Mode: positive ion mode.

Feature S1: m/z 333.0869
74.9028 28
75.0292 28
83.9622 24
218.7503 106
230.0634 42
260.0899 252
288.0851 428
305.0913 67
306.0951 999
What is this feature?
Ion formula C19H13N2O4+; adduct and structure open. This scan alone may not settle the call. Much of the strong signal is not assigned to this ion. RT 3.9 min.

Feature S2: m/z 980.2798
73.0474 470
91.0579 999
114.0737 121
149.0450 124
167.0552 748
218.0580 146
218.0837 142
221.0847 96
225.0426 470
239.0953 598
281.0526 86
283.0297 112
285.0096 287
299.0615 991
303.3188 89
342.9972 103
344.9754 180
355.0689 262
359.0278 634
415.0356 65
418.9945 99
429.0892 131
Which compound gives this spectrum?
Likely siloxane background ion. RT 6.3 min.

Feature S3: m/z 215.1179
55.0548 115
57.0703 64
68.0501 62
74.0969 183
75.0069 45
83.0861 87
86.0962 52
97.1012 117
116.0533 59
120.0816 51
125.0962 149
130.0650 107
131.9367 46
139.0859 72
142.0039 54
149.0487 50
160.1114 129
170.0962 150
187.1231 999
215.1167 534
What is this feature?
Neutral losses: CO to 187.1231, CH3NO to 170.0962. Tentative formulas, best first: C13H15N2O+ (58% of fragment height). If right, neutral C13H14N2O, [M+H]+. If C13H15N2O+: fragments: 187.1231 C12H15N2+, 170.0962 C12H12N+, 160.1114 C11H14N+, 139.0859 C7H11N2O+, 130.0650 C9H8N+, 120.0816 C8H10N+, 83.0861 C6H11+, 68.0501 C4H6N+, 57.0703 C4H9+, 55.0548 C4H7+. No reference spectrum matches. RT 8.2 min.

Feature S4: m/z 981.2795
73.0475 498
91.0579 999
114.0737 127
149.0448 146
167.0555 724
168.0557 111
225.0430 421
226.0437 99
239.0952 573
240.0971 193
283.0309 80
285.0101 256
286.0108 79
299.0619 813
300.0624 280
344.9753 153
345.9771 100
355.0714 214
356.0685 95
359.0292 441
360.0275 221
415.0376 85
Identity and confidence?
Likely siloxane background ion. RT 7.1 min.

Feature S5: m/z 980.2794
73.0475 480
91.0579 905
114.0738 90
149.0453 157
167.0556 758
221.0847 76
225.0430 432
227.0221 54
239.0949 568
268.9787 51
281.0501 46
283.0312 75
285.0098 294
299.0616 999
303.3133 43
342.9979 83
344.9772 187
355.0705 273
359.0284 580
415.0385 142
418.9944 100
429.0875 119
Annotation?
Likely siloxane background ion. RT 6.8 min.

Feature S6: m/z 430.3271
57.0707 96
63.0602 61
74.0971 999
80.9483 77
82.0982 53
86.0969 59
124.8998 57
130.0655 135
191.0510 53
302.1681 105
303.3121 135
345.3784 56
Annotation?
Small ions: 130.0655 C9H8N+, 86.0969 C5H12N+. Formula: undetermined. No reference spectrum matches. RT 4.4 min.

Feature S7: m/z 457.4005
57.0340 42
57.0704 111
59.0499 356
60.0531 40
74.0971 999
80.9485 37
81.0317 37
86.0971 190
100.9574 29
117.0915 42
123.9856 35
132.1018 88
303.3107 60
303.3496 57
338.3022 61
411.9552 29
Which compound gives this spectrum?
Small ions: 132.1018 C6H14NO2+, 57.0704 C4H9+. Formula: undetermined. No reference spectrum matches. RT 5.1 min.

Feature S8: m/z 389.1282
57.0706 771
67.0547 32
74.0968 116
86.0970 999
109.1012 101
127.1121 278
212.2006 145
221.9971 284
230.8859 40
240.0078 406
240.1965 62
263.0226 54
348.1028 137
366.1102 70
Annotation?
Small ions: 127.1121 C8H15O+, 109.1012 C8H13+, 86.0970 C5H12N+, 74.0968 C4H12N+. Formula: undetermined. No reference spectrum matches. RT 4.4 min.

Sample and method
Organism or sample type: Bacillus subtilis
Treatment: untreated control
Data set: ChemProp2-Xenobiotic Metabolism
